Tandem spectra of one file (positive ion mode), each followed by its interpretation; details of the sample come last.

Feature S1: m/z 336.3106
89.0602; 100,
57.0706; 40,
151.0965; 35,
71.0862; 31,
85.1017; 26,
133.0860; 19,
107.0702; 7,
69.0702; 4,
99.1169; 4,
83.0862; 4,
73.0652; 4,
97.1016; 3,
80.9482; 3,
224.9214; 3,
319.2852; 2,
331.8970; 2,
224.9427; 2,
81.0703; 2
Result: Likely Triethylene Glycol Monododecyl Ether, CCCCCCCCCCCCOCCOCCOCCO or a close isomer (C18H38O4, [M+NH4]+). It comes off at 632 s.
Peak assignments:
  m/z 57.0706 C4H9+
  m/z 69.0702 C5H9+
  m/z 71.0862 C5H11+
  m/z 85.1017 C6H13+
  m/z 99.1169 C7H15+
  m/z 107.0702 C4H11O3+
  m/z 151.0965 C6H15O4+
Structure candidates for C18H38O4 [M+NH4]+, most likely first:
  Triethylene Glycol Monododecyl Ether, CCCCCCCCCCCCOCCOCCOCCO (0.79)
  2-[2-[2-(10-methylundecoxy)ethoxy]ethoxy]ethanol, CC(C)CCCCCCCCCOCCOCCOCCO (0.03)
  none of these (0.18)

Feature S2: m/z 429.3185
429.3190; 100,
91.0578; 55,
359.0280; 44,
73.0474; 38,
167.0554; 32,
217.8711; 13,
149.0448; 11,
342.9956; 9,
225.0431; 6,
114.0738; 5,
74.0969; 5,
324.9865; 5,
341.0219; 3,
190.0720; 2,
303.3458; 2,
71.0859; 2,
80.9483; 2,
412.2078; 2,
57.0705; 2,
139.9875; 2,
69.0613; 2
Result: The ion is C22H46NaO6+. This ion alone may not settle the call. Some main peaks are unassigned, so the spectrum may be mixed. It comes off at 635 s.

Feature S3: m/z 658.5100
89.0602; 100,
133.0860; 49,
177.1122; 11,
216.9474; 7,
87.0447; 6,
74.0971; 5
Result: Ion C33H72NO11+, likely [M+NH4]+ of C33H68O11; structure open. Class: Organooxygen compounds. It comes off at 633 s.
Peak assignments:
  m/z 87.0447 C4H7O2+
  m/z 89.0602 C4H9O2+
  m/z 133.0860 C6H13O3+
  m/z 177.1122 C8H17O4+
Structure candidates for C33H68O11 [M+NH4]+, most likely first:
  C13-Alcohol-10-ethoxylate, CCCCCCCCCCCCCOCCOCCOCCOCCOCCOCCOCCOCCOCCOCCO (0.23)
  CCCCCCCCCCCC(C)OCCOCCOCCOCCOCCOCCOCCOCCOCCOCCO (0.20)
  CC(C)CCCCCCCCCCOCCOCCOCCOCCOCCOCCOCCOCCOCCOCCO (0.05)
  none of these (0.52)

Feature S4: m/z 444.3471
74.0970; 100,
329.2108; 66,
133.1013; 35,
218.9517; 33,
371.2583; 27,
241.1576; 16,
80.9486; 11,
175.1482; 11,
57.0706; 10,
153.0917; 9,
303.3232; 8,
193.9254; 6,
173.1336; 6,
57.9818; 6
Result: Low-mass fragments fit 153.0917 C9H13O2+, 133.1013 C10H13+, 74.0970 C4H12N+. It comes off at 630 s.

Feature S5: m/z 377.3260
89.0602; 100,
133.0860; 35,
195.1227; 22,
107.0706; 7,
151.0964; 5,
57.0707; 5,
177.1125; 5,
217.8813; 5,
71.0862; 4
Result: Tentatively 2-[2-[2-(2-tridecoxyethoxy)ethoxy]ethoxy]ethanol, CCCCCCCCCCCCCOCCOCCOCCOCCO or a related isomer (C21H44O5, [M+H]+). It comes off at 640 s.
Peak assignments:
  m/z 57.0707 C4H9+
  m/z 107.0706 C4H11O3+
  m/z 151.0964 C6H15O4+
  m/z 195.1227 C8H19O5+
Structure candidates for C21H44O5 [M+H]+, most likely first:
  2-[2-[2-(2-tridecoxyethoxy)ethoxy]ethoxy]ethanol, CCCCCCCCCCCCCOCCOCCOCCOCCO (0.57)
  none of these (0.43)

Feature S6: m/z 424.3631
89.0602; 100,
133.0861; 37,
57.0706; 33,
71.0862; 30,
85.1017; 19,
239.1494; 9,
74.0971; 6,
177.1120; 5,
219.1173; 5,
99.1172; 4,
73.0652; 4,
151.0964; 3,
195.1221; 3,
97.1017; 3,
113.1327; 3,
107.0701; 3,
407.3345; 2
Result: Tentatively Laureth-5, CCCCCCCCCCCCOCCOCCOCCOCCOCCO or a related isomer (C22H46O6, [M+NH4]+). It comes off at 631 s.
Peak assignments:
  m/z 57.0706 C4H9+
  m/z 71.0862 C5H11+
  m/z 85.1017 C6H13+
  m/z 239.1494 C10H23O6+
Structure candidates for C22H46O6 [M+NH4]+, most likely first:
  Laureth-5, CCCCCCCCCCCCOCCOCCOCCOCCOCCO (0.69)
  CCCCCC(C)CCCCCOCCOCCOCCOCCOCCO (0.07)
  CCCCCCCCC(C)CCOCCOCCOCCOCCOCCO (0.06)
  CCCCCCC(C)CCCCOCCOCCOCCOCCOCCO (0.03)
  none of these (0.15)

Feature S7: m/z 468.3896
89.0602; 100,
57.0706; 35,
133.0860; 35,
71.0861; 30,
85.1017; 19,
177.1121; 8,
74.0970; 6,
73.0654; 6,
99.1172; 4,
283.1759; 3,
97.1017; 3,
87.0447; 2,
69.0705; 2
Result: Tentatively Hexaethylene glycol monododecyl ether, CCCCCCCCCCCCOCCOCCOCCOCCOCCOCCO or a related isomer (C24H50O7, [M+NH4]+). Class: Organooxygen compounds. It comes off at 629 s.
Peak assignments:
  m/z 57.0706 C4H9+
  m/z 71.0861 C5H11+
  m/z 73.0654 C4H9O+
  m/z 85.1017 C6H13+
Structure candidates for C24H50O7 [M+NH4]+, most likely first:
  Hexaethylene glycol monododecyl ether, CCCCCCCCCCCCOCCOCCOCCOCCOCCOCCO (0.57)
  none of these (0.43)

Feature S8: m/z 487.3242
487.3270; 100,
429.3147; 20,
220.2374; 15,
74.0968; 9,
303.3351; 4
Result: Tentative composition C24H48NaO8+. This scan alone may not settle the call. It comes off at 628 s.

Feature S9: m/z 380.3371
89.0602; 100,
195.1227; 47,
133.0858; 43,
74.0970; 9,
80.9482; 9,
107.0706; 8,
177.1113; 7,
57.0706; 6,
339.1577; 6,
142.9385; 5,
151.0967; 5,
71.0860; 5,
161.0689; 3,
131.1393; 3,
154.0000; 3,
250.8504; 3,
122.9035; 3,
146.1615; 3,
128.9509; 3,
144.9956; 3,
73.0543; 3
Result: Tentatively 3,6,9,12-Tetraoxatetracosan-1-ol, CCCCCCCCCCCCOCCOCCOCCOCCO or a related isomer (C20H42O5, [M+NH4]+). It comes off at 626 s.
Peak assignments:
  m/z 57.0706 C4H9+
  m/z 71.0860 C5H11+
  m/z 107.0706 C4H11O3+
  m/z 151.0967 C6H15O4+
  m/z 195.1227 C8H19O5+
Structure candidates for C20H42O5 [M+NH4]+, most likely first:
  3,6,9,12-Tetraoxatetracosan-1-ol, CCCCCCCCCCCCOCCOCCOCCOCCO (0.67)
  2-[2-[2-(2-dodecan-2-yloxyethoxy)ethoxy]ethoxy]ethanol, CCCCCCCCCCC(C)OCCOCCOCCOCCO (0.09)
  2-[2-[2-(2-dodecan-3-yloxyethoxy)ethoxy]ethoxy]ethanol, CCCCCCCCCC(CC)OCCOCCOCCOCCO (0.06)
  none of these (0.18)

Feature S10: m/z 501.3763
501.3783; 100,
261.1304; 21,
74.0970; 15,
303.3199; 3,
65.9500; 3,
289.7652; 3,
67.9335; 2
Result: Tentative composition C26H54NaO7+. This scan alone may not settle the call. It comes off at 638 s.

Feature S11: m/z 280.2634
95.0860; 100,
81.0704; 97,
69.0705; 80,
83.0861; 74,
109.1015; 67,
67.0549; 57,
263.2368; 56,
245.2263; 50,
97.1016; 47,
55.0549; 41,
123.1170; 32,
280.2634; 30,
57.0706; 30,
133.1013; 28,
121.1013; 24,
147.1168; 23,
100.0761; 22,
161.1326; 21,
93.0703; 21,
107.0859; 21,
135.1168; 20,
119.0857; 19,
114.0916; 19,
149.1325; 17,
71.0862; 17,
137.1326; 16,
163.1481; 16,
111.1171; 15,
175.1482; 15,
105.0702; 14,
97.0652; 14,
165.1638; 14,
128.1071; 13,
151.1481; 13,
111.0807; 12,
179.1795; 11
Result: Tentatively the lipid FA 18:2 amide (C18H33NO, [M+H]+). It comes off at 637 s.
Peak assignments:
  m/z 55.0549 C4H7+
  m/z 57.0706 C4H9+
  m/z 67.0549 C5H7+
  m/z 69.0705 C5H9+
  m/z 71.0862 C5H11+
  m/z 81.0704 C6H9+
  m/z 83.0861 C6H11+
  m/z 93.0703 C7H9+
  m/z 95.0860 C7H11+
  m/z 97.0652 C6H9O+
  m/z 97.1016 C7H13+
  m/z 100.0761 C5H10NO+
  m/z 105.0702 C8H9+
  m/z 107.0859 C8H11+
  m/z 109.1015 C8H13+
  m/z 111.0807 C7H11O+
  m/z 111.1171 C8H15+
  m/z 114.0916 C6H12NO+
  m/z 119.0857 C9H11+
  m/z 121.1013 C9H13+
  m/z 123.1170 C9H15+
  m/z 128.1071 C7H14NO+
  m/z 133.1013 C10H13+
  m/z 135.1168 C10H15+
  m/z 137.1326 C10H17+
  m/z 147.1168 C11H15+
  m/z 149.1325 C11H17+
  m/z 151.1481 C11H19+
  m/z 163.1481 C12H19+
  m/z 165.1638 C12H21+
  m/z 179.1795 C13H23+
  m/z 245.2263 C18H29+
  m/z 263.2368 C18H31O+
  m/z 280.2634 C18H34NO+ precursor

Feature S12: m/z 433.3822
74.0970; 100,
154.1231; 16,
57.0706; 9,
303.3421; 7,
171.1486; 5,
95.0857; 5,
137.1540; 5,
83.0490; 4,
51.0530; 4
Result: Low-mass fragments fit 154.1231 C9H16NO+, 95.0857 C7H11+, 74.0970 C4H12N+. It comes off at 643 s.

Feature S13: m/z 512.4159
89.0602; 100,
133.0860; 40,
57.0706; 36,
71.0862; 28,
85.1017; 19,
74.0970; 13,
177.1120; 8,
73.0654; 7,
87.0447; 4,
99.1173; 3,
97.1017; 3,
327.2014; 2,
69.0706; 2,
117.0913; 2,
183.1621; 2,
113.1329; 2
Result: Tentatively Dodecylheptaglycol, CCCCCCCCCCCCOCCOCCOCCOCCOCCOCCOCCO or a related isomer (C26H54O8, [M+NH4]+). It comes off at 628 s.
Peak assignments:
  m/z 57.0706 C4H9+
  m/z 71.0862 C5H11+
  m/z 73.0654 C4H9O+
  m/z 85.1017 C6H13+
  m/z 87.0447 C4H7O2+
  m/z 89.0602 C4H9O2+
  m/z 133.0860 C6H13O3+
  m/z 177.1120 C8H17O4+
Structure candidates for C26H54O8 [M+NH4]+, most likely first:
  Dodecylheptaglycol, CCCCCCCCCCCCOCCOCCOCCOCCOCCOCCOCCO (0.53)
  none of these (0.47)

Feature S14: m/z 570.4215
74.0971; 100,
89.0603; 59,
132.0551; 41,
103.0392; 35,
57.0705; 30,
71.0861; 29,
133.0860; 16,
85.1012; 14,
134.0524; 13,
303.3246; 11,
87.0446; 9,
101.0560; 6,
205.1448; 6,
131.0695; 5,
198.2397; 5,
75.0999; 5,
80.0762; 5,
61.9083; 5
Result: The ion is C28H60NO10+. Class: Carboxylic acids and derivatives. This scan alone may not settle the call. It comes off at 627 s.
Peak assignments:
  m/z 57.0705 C4H9+
  m/z 71.0861 C5H11+
  m/z 85.1012 C6H13+
  m/z 87.0446 C4H7O2+
  m/z 89.0603 C4H9O2+
  m/z 103.0392 C4H7O3+
  m/z 133.0860 C6H13O3+
  m/z 205.1448 C10H21O4+

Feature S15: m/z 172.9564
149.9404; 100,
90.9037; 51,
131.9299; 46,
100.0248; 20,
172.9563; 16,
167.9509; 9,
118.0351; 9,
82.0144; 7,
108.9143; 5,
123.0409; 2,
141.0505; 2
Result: Reads as inorganic or metal-containing ion. It comes off at 639 s.

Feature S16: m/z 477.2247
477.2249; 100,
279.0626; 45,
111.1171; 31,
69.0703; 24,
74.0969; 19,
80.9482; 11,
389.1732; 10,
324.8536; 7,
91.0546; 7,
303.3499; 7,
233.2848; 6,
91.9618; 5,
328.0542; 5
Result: Ion C27H34NaO6+, likely [M+Na]+ of C27H34O6; structure open. It comes off at 645 s.

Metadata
Source given for the study: environmental samples
MS platform: Q Exactive
Preparation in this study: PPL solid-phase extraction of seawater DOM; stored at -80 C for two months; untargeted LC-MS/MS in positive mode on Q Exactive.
Setting: CTD cast seawater
Method: LC-MS/MS positive mode, Q Exactive
Material: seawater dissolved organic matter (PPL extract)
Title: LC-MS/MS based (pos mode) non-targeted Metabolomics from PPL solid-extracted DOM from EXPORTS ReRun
Tags: dom, EXPORTS, Marine Metabolomics
